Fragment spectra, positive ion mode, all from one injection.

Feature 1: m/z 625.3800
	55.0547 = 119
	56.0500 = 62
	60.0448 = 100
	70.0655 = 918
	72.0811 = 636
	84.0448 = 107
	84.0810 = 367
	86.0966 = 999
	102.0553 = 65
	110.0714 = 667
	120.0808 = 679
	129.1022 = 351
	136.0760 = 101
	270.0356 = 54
Formula candidates: C31H53N4O9+ 0.12. By mass alone: 136.0760 C8H10NO+, 129.1022 C6H13N2O+, 120.0808 C8H10N+, 110.0714 C5H8N3+, 102.0553 C4H8NO2+, 86.0966 C5H12N+, 84.0810 C5H10N+, 84.0448 C4H6NO+, 72.0811 C4H10N+, 70.0655 C4H8N+, 60.0448 C2H6NO+, 56.0500 C3H6N+, 55.0547 C4H7+. Often a marker: 120.0808 (phenylalanine immonium), 110.0714 (histidine immonium), 86.0966 (leucine or isoleucine immonium); isomers are possible. Eluted at 4.5 min.

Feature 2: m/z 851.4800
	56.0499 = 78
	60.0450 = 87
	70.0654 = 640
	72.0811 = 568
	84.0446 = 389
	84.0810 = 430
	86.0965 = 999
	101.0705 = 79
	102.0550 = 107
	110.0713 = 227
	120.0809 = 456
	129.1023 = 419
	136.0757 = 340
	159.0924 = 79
By mass alone: 136.0757 C8H10NO+, 129.1023 C6H13N2O+, 120.0809 C8H10N+, 110.0713 C5H8N3+, 102.0550 C4H8NO2+, 101.0705 C4H9N2O+, 86.0965 C5H12N+, 84.0810 C5H10N+, 84.0446 C4H6NO+, 72.0811 C4H10N+, 70.0654 C4H8N+, 60.0450 C2H6NO+, 56.0499 C3H6N+. Often a marker: 136.0757 (tyrosine immonium), 120.0809 (phenylalanine immonium), 110.0713 (histidine immonium); isomers are possible. Eluted at 4.9 min.

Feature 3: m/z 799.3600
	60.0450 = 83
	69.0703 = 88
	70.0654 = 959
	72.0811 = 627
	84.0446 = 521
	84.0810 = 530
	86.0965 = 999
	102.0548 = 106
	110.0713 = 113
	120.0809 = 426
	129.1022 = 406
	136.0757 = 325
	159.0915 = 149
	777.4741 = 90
By mass alone: 159.0915 C10H11N2+, 136.0757 C8H10NO+, 129.1022 C6H13N2O+, 120.0809 C8H10N+, 110.0713 C5H8N3+, 102.0548 C4H8NO2+, 86.0965 C5H12N+, 84.0810 C5H10N+, 84.0446 C4H6NO+, 72.0811 C4H10N+, 70.0654 C4H8N+, 69.0703 C5H9+, 60.0450 C2H6NO+. Often a marker: 136.0757 (tyrosine immonium), 120.0809 (phenylalanine immonium), 84.0810 (lysine or pipecolate immonium); isomers are possible. Eluted at 5.1 min.

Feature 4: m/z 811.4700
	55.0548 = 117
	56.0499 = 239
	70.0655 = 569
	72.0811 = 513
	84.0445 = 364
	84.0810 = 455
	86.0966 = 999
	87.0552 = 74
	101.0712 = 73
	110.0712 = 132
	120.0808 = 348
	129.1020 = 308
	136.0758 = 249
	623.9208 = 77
By mass alone: 136.0758 C8H10NO+, 120.0808 C8H10N+, 110.0712 C5H8N3+, 101.0712 C4H9N2O+, 87.0552 C3H7N2O+, 86.0966 C5H12N+, 84.0810 C5H10N+, 84.0445 C4H6NO+, 72.0811 C4H10N+, 70.0655 C4H8N+, 56.0499 C3H6N+, 55.0548 C4H7+. Often a marker: 136.0758 (tyrosine immonium), 120.0808 (phenylalanine immonium), 86.0966 (leucine or isoleucine immonium); isomers are possible. Eluted at 5.4 min.

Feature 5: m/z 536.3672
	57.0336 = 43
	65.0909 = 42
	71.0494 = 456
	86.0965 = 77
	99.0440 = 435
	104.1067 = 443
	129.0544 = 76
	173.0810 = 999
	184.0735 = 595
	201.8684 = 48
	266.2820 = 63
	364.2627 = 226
Ion C27H55NO7P+, likely [M+H]+ of C27H54NO7P; structure open. Likely class: Glycerophospholipids. (p = 0.83). Eluted at 6.7 min.
Fragment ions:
364.2627 C18H39NO4P+
184.0735 C5H15NO4P+
173.0810 C8H13O4+
129.0544 C6H9O3+
104.1067 C5H14NO+
99.0440 C5H7O2+
86.0965 C5H12N+
71.0494 C4H7O+
57.0336 C3H5O+

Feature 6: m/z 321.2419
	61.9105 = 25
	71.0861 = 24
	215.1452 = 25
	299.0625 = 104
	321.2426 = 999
Composition C20H33O3+; not identified further. A better scan would help confirm this. Eluted at 7.6 min.

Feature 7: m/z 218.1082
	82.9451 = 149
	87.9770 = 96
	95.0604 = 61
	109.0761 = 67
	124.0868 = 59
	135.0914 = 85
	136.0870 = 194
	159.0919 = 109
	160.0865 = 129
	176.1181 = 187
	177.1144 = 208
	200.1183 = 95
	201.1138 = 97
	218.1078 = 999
By mass alone: 124.0868 C6H10N3+, 109.0761 C6H9N2+, 95.0604 C5H7N2+. Eluted at 11.8 min.

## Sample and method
Organism: Mus musculus
Acquired on: Q Exactive
Preparation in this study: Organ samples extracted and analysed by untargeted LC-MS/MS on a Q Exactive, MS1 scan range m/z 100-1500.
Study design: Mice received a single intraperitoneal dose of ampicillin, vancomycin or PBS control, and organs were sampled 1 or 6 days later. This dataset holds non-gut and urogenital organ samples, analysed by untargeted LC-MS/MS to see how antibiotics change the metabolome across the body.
Sample metadata: material: heart; sex: female
Dataset: ABX 3D Mouse Plates 22-28
Accession: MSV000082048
